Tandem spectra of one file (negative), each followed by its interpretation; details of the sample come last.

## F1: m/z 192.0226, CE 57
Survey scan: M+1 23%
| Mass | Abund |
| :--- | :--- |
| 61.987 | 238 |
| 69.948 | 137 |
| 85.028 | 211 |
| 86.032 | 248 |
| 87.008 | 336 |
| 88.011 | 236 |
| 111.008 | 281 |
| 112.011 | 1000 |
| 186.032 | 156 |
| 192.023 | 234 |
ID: Composition C6H7O7-; not identified further. The selected precursor is its M+1 isotope peak. Retention 217 s.

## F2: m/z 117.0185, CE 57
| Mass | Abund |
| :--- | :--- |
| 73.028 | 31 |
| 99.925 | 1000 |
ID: Composition C4H5O4-; not identified further. The spectrum may be mixed. Retention 217 s.

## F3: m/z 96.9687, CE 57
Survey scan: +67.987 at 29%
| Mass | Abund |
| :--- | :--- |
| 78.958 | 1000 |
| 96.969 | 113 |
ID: Best ion formula, uncertain: CH2ClO3-. This scan alone may not settle the call. (p = 0.79). Retention 218 s.
Peaks:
m/z 78.958 CClO2- (loss of H2O)
m/z 96.969 CH2ClO3- precursor

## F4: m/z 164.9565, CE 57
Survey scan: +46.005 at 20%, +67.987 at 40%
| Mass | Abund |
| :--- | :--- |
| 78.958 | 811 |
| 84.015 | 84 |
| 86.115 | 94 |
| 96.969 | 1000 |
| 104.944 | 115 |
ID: Best ion formula, uncertain: C2H3ClNaO5-. Another ion of the same compound would help confirm this. (p = 0.53). Retention 218 s.
Peaks:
m/z 78.958 CClO2- (loss of CH3NaO3)
m/z 96.969 CH2ClO3- (loss of CHNaO2)

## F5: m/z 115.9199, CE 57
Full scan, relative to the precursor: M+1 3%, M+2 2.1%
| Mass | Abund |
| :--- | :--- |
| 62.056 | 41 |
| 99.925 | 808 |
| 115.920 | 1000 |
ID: Likely inorganic or metal-containing ion. This scan alone may not settle the call. (p = 0.78). Retention 219 s.

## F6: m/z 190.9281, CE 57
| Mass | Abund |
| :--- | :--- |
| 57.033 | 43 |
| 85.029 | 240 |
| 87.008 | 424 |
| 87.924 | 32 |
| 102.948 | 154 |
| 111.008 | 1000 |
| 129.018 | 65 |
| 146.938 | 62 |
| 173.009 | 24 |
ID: Likely inorganic or metal-containing ion. This scan alone may not settle the call. (p = 0.78) The spectrum may be mixed. Retention 220 s.

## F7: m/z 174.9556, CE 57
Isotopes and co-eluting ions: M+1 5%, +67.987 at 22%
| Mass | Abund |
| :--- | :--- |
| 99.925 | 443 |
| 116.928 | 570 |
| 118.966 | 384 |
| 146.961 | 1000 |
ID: Likely inorganic or metal-containing ion. (p = 0.80). Retention 220 s.

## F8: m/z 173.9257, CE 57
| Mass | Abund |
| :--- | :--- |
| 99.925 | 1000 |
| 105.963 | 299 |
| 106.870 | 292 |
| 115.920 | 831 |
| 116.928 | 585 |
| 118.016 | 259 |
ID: Likely metal adduct ion. (p = 0.86). Retention 221 s.

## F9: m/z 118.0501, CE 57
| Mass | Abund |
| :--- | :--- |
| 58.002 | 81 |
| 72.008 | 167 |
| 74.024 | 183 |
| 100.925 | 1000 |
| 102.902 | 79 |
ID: Composition C4H8NO3-; not identified further. The spectrum may be mixed. Retention 221 s.

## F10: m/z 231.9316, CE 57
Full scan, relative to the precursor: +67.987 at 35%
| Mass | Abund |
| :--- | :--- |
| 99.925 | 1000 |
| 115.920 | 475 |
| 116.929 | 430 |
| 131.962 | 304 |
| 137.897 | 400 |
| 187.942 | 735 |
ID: Likely inorganic or metal-containing ion. (p = 0.80). Retention 221 s.

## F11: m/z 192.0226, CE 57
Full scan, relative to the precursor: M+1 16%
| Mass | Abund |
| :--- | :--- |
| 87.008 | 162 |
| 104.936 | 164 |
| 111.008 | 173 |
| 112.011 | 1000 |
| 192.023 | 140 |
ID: Composition C6H7O7-; not identified further. The selected precursor is its M+1 isotope peak. Retention 222 s.

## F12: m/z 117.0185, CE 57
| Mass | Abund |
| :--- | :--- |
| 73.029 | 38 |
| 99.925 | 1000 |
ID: Composition C4H5O4-; not identified further. The spectrum may be mixed. Retention 222 s.

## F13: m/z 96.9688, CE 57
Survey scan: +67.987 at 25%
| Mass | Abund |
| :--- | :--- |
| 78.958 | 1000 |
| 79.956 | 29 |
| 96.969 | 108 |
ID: Best ion formula, uncertain: CH2ClO3-. This scan alone may not settle the call. (p = 0.79). Retention 222 s.
Peaks:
m/z 78.958 CClO2- (loss of H2O)
m/z 96.969 CH2ClO3- precursor

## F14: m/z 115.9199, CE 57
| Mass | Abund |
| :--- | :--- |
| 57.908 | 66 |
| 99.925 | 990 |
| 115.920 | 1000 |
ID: Likely inorganic or metal-containing ion. This scan alone may not settle the call. (p = 0.78) The spectrum may be mixed. Retention 223 s.

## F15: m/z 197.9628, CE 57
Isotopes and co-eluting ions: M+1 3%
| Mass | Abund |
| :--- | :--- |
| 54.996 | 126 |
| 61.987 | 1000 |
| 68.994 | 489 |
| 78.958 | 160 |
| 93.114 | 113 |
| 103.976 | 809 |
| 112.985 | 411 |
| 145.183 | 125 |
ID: Reads as salt cluster ion (C2NO5F3Na-). (p = 0.97). Retention 224 s.

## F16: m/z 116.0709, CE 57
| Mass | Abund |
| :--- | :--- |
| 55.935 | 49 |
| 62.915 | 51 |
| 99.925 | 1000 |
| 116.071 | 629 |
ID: Best ion formula, uncertain: C5H10NO2-. The spectrum may be mixed. Retention 224 s.

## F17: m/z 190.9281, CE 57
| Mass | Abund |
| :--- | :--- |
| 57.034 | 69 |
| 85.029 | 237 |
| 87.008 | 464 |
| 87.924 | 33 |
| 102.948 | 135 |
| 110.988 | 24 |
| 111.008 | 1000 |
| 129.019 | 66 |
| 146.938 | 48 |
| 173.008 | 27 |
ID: Likely inorganic or metal-containing ion. This scan alone may not settle the call. (p = 0.78) The spectrum may be mixed. Retention 224 s.

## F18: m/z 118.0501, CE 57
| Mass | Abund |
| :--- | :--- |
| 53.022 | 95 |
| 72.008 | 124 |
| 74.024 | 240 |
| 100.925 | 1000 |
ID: Composition C4H8NO3-; not identified further. The spectrum may be mixed. Retention 225 s.

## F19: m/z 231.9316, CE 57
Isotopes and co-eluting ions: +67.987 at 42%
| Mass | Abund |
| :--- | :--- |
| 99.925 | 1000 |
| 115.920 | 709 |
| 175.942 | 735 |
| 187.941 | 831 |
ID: Likely inorganic or metal-containing ion. (p = 0.65). Retention 226 s.

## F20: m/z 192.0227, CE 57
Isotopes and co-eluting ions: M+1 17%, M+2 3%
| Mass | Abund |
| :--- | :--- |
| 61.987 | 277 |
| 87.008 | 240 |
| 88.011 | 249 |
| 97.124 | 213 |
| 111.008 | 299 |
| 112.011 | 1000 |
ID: Composition C6H7O7-; not identified further. The selected precursor is its M+1 isotope peak. Retention 226 s.

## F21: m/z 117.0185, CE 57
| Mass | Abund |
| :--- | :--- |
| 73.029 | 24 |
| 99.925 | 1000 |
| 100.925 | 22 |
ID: Composition C4H5O4-; not identified further. The spectrum may be mixed. Retention 226 s.

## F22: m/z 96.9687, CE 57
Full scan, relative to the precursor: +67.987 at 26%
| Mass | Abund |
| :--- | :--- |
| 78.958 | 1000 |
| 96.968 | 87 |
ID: Best ion formula, uncertain: CH2ClO3-. This scan alone may not settle the call. (p = 0.79). Retention 227 s.
Peaks:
m/z 78.958 CClO2- (loss of H2O)
m/z 96.968 CH2ClO3- precursor

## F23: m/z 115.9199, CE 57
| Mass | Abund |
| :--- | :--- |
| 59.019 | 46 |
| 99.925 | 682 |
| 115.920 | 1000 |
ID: Likely inorganic or metal-containing ion. This scan alone may not settle the call. (p = 0.78) The spectrum may be mixed. Retention 227 s.

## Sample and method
Mass spectrometer: Thermo Q Exactive HF hybrid Orbitrap
Material: bacterial growth medium
Run type: medium control
Medium: Brain Heart Infusion
Treatment: Mefloquinehydrochloride
Dose: 20 µM
Run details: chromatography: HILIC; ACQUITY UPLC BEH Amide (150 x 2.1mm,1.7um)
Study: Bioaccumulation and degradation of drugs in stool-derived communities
